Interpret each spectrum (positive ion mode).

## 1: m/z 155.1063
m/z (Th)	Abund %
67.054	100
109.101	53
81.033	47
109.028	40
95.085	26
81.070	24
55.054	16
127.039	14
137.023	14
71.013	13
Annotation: Likely formula C9H14O2 ([M+H]+, ion C9H15O2+). RT 0.0 min.
Peak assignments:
  55.054: C4H7+
  67.054: C5H7+ (C4H8O2 lost)
  71.013: C3H3O2+ (C6H12 lost)
  81.033: C5H5O+ (C4H10O lost)
  81.070: C6H9+ (C3H6O2 lost)
  95.085: C7H11+ (C2H4O2 lost)
  109.101: C8H13+ (CH2O2 lost)

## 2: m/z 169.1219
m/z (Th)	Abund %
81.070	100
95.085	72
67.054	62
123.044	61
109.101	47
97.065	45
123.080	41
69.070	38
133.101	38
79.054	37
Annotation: Precursor loses 2 H2O to 133.101, C2H6O to 123.080, C2H4O2 to 109.101. By mass alone: 123.080 C8H11O+, 109.101 C8H13+, 97.065 C6H9O+, 95.085 C7H11+, 81.070 C6H9+, 79.054 C6H7+, 69.070 C5H9+, 67.054 C5H7+. RT 0.1 min.

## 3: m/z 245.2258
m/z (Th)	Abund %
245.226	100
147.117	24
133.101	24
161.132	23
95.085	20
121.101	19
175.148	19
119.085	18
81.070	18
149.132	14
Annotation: By mass alone: 161.132 C12H17+, 149.132 C11H17+, 147.117 C11H15+, 133.101 C10H13+, 119.085 C9H11+, 95.085 C7H11+, 81.070 C6H9+. RT 0.1 min.

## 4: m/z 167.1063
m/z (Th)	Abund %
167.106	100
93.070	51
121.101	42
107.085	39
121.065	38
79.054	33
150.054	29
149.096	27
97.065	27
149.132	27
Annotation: Precursor loses H2O to 149.096, C2H6O to 121.065, C2H4O2 to 107.085. By mass alone: 149.096 C10H13O+, 121.065 C8H9O+, 107.085 C8H11+, 97.065 C6H9O+, 93.070 C7H9+, 79.054 C6H7+. RT 0.1 min.

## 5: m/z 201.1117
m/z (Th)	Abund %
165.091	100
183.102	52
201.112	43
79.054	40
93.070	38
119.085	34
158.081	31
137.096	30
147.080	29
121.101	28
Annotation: Likely formula C10H16O4 ([M+H]+, ion C10H17O4+). RT 0.1 min.
Peak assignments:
  79.054: C6H7+
  93.070: C7H9+
  119.085: C9H11+ (CH6O4 lost)
  137.096: C9H13O+ (CH2O2 + H2O lost)
  147.080: C10H11O+ (3 H2O lost)
  165.091: C10H13O2+ (2 H2O lost)
  201.112: C10H17O4+ (precursor)

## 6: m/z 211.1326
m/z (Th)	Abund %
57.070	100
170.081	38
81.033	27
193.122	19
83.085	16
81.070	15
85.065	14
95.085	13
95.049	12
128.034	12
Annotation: Precursor loses H2O to 193.122. By mass alone: 95.085 C7H11+, 95.049 C6H7O+, 85.065 C5H9O+, 83.085 C6H11+, 81.070 C6H9+, 81.033 C5H5O+, 57.070 C4H9+. RT 0.1 min.

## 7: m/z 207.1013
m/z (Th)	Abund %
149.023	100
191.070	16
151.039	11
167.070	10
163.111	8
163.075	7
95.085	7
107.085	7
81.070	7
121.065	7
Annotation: Likely formula C12H14O3 ([M+H]+, ion C12H15O3+). RT 0.1 min.
Peak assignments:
  81.070: C6H9+
  95.085: C7H11+
  107.085: C8H11+
  121.065: C8H9O+ (C4H6O2 lost)
  149.023: C8H5O3+ (C4H10 lost)
  151.039: C8H7O3+ (C4H8 lost)
  163.075: C10H11O2+ (C2H4O lost)
  163.111: C11H15O+ (CO2 lost)
  167.070: C9H11O3+ (C3H4 lost)
  191.070: C11H11O3+ (CH4 lost)

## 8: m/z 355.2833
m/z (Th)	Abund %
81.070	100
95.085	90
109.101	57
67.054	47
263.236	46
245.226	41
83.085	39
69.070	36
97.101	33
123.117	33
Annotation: Likely formula C21H38O4 ([M+H]+, ion C21H39O4+). RT 0.2 min.
Peak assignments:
  67.054: C5H7+
  69.070: C5H9+
  81.070: C6H9+
  83.085: C6H11+
  95.085: C7H11+
  97.101: C7H13+
  109.101: C8H13+
  123.117: C9H15+
  245.226: C18H29+
  263.236: C18H31O+ (C3H8O3 lost)

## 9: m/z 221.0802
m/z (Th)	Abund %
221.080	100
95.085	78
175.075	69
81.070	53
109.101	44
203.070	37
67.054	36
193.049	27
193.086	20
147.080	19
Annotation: The ion is C12H13O4+. Possibly formed in the source. RT 0.2 min.
Peak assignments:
  67.054: C5H7+
  81.070: C6H9+
  147.080: C10H11O+ (C2H2O3 lost)
  175.075: C11H11O2+ (CH2O2 lost)
  193.049: C10H9O4+ (C2H4 lost)
  193.086: C11H13O3+ (CO lost)
  203.070: C12H11O3+ (H2O lost)
  221.080: C12H13O4+ (precursor)

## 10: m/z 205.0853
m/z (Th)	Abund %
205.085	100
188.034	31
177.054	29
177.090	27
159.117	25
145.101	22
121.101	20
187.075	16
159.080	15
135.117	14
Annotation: The ion is C12H13O3+. RT 0.2 min.
Peak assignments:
  159.080: C11H11O+ (CH2O2 lost)
  177.054: C10H9O3+ (C2H4 lost)
  177.090: C11H13O2+ (CO lost)
  187.075: C12H11O2+ (H2O lost)
  205.085: C12H13O3+ (precursor)

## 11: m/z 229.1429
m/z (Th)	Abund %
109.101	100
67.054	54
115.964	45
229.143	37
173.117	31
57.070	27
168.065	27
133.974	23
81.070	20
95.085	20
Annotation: By mass alone: 173.117 C9H17O3+, 109.101 C8H13+, 95.085 C7H11+, 81.070 C6H9+, 67.054 C5H7+, 57.070 C4H9+. RT 0.2 min.

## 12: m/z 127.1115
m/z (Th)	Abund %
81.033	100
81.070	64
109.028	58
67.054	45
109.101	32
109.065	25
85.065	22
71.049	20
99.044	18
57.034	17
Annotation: Likely formula C8H14O ([M+H]+, ion C8H15O+). RT 0.2 min.
Peak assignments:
  57.034: C3H5O+ (C5H10 lost)
  67.054: C5H7+ (C3H8O lost)
  71.049: C4H7O+ (C4H8 lost)
  81.070: C6H9+ (C2H6O lost)
  85.065: C5H9O+ (C3H6 lost)
  109.101: C8H13+ (H2O lost)

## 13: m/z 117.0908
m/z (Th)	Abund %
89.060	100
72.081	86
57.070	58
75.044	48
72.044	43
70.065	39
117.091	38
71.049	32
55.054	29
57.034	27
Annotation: Precursor loses C2H4 to 89.060, C3H6 to 75.044, C2H6O to 71.049, C2H4O2 to 57.070. By mass alone: 89.060 C4H9O2+, 75.044 C3H7O2+, 72.081 C4H10N+, 72.044 C3H6NO+, 71.049 C4H7O+, 70.065 C4H8N+, 57.070 C4H9+, 57.034 C3H5O+, 55.054 C4H7+. RT 0.2 min.

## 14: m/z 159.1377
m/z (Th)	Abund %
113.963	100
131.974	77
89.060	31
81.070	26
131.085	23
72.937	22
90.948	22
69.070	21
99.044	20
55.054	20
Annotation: Likely formula C9H18O2 ([M+H]+, ion C9H19O2+). Much of the strong signal is not assigned to this ion. RT 0.2 min.

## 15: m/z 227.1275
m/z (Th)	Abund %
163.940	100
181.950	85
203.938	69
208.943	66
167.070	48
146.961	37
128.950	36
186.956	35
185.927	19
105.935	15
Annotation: The ion is C12H19O4+. This scan alone may not settle the call. Much of the strong signal is not assigned to this ion. RT 0.2 min.

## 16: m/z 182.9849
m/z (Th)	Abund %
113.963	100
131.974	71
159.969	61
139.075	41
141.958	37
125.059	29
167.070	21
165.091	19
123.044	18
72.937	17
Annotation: Probably not a sample metabolite as such: iron adduct ion, FeC5H7N2O2+. RT 0.2 min.

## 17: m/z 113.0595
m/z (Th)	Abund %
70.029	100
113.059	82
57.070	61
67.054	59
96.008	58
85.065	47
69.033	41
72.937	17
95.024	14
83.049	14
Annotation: Precursor loses CO to 85.065, CH2O to 83.049, CH2O2 to 67.054. By mass alone: 85.065 C5H9O+, 83.049 C5H7O+, 70.029 C3H4NO+, 69.033 C4H5O+, 67.054 C5H7+, 57.070 C4H9+. RT 0.3 min.

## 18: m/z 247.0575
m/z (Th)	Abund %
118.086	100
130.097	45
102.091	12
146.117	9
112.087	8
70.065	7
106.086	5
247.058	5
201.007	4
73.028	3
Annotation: Ion formula probably C6H16O8P+. This scan alone may not settle the call. Much of the strong signal is not assigned to this ion. RT 0.3 min.

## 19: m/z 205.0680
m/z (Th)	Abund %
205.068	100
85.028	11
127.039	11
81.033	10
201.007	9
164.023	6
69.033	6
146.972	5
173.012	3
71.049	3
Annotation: By mass alone: 81.033 C5H5O+, 69.033 C4H5O+. RT 0.3 min.

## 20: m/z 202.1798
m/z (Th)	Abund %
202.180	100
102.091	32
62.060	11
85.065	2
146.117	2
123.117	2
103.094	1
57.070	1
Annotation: Likely 4-Hydroxy-1-(2-hydroxyethyl)-2,2,6,6-tetramethylpiperidine, CC1(C)CC(O)CC(C)(C)N1CCO (C11H23NO2, [M+H]+). Likely class: Piperidines. RT 0.3 min.
Peak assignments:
  62.060: C2H8NO+
  85.065: C5H9O+
  102.091: C5H12NO+
  123.117: C9H15+ (C2H9NO2 lost)
  146.117: C7H16NO2+ (C4H8 lost)
  202.180: C11H24NO2+ (precursor)
Candidates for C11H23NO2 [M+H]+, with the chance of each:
  0.78 4-Hydroxy-1-(2-hydroxyethyl)-2,2,6,6-tetramethylpiperidine, CC1(C)CC(O)CC(C)(C)N1CCO
  0.04 1-(2-hydroxyethyl)-2,2,5,6-tetramethylpiperidin-4-ol, CC1C(O)CC(C)(C)N(CCO)C1C
  0.04 1-(2-hydroxyethyl)-2,2,5,5-tetramethylpiperidin-4-ol, CC1(C)CN(CCO)C(C)(C)CC1O
  0.14 something else

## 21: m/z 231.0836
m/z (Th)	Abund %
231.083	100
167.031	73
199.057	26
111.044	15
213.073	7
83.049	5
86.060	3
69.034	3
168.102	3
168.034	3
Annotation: Ion formula probably C8H16NaO6+. This spectrum alone may not be enough to confirm it. RT 0.3 min.
Peak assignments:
  69.034: C4H5O+
  83.049: C5H7O+
  111.044: C6H7O2+
  199.057: C7H12NaO5+ (CH4O lost)
  213.073: C8H14NaO5+ (H2O lost)
  231.083: C8H16NaO6+ (precursor)

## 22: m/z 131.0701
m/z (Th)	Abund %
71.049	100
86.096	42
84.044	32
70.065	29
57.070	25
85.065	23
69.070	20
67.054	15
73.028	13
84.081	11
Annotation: Precursor loses CH2O2 to 85.065, C2H4O2 to 71.049, CH2O2 + H2O to 67.054, C2H2O3 to 57.070. By mass alone: 85.065 C5H9O+, 84.044 C4H6NO+, 73.028 C3H5O2+, 71.049 C4H7O+, 70.065 C4H8N+, 69.070 C5H9+, 67.054 C5H7+, 57.070 C4H9+. RT 0.3 min.

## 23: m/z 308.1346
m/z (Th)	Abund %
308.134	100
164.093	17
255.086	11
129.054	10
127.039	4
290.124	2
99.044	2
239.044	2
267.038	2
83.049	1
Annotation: Precursor loses H2O to 290.124. By mass alone: 164.093 C7H10N5+, 129.054 C6H9O3+, 127.039 C6H7O3+, 99.044 C5H7O2+, 83.049 C5H7O+. RT 0.3 min.

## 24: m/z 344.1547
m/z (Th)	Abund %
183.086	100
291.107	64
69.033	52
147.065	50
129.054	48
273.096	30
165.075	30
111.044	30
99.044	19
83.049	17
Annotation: Likely formula C12H22O10 ([M+NH4]+, ion C12H26NO10+). RT 0.3 min.
Peak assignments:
  69.033: C4H5O+
  83.049: C5H7O+
  99.044: C5H7O2+
  111.044: C6H7O2+
  129.054: C6H9O3+
  147.065: C6H11O4+
  165.075: C6H13O5+
  183.086: C6H15O6+
  273.096: C12H17O7+ (H9NO3 lost)
  291.107: C12H19O8+ (2 H2O + NH3 lost)

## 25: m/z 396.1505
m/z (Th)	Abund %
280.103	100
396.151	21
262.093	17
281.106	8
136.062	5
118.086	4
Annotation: Likely formula C16H21N5O7 ([M+H]+, ion C16H22N5O7+). RT 0.3 min.
Peak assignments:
  118.086: C5H12NO2+
  136.062: C5H6N5+
  262.093: C11H12N5O3+
  280.103: C11H14N5O4+
  396.151: C16H22N5O7+ (precursor)
Candidates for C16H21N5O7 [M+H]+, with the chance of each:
  0.27 CC1(C(=O)O)N=C2c3ncn(C4CC(O)C(CO)O4)c3N=CN2C(C)(O)C1O
  0.05 O=C(O)CCCC(Nc1ncnc2c1ncn2C1CC(O)C(CO)O1)C(=O)O (in silico)
  0.68 something else

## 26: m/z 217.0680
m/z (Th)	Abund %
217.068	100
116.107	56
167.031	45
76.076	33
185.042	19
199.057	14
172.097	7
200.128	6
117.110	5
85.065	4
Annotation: Ion formula probably C7H14NaO6+. This scan alone may not settle the call. RT 0.3 min.

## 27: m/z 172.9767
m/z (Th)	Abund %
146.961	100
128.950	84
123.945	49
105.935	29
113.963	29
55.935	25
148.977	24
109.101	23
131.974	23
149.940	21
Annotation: Likely inorganic or metal-containing ion. RT 0.3 min.

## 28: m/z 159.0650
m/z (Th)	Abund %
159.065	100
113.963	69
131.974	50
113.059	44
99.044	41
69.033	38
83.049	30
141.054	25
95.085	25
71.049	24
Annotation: The ion is C7H11O4+. RT 0.3 min.
Peak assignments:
  69.033: C4H5O+ (C3H6O3 lost)
  71.049: C4H7O+ (C3H4O3 lost)
  83.049: C5H7O+ (C2H4O3 lost)
  99.044: C5H7O2+ (C2H4O2 lost)
  113.059: C6H9O2+ (CH2O2 lost)
  141.054: C7H9O3+ (H2O lost)
  159.065: C7H11O4+ (precursor)

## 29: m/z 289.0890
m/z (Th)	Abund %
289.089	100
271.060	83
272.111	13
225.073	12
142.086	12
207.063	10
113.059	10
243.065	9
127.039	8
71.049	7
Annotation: Precursor loses CH2O2 + H2O to 225.073. By mass alone: 142.086 C7H12NO2+, 127.039 C6H7O3+, 113.059 C6H9O2+, 71.049 C4H7O+. RT 0.4 min.

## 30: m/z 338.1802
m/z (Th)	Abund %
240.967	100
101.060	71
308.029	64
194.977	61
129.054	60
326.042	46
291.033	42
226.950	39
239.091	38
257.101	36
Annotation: Ion formula probably C14H28NO8+. This scan alone may not settle the call. Much of the strong signal is not assigned to this ion. RT 0.4 min.

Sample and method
Sample origin: Alternaria
Acquired on: Q Exactive
Method: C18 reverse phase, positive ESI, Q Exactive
Time: 3 weeks
Material: fungal culture extract
Extract: ethyl acetate
Title: Chemical and Genetic Fungal Diversity
Keywords: LCMS, ALTERNARIA
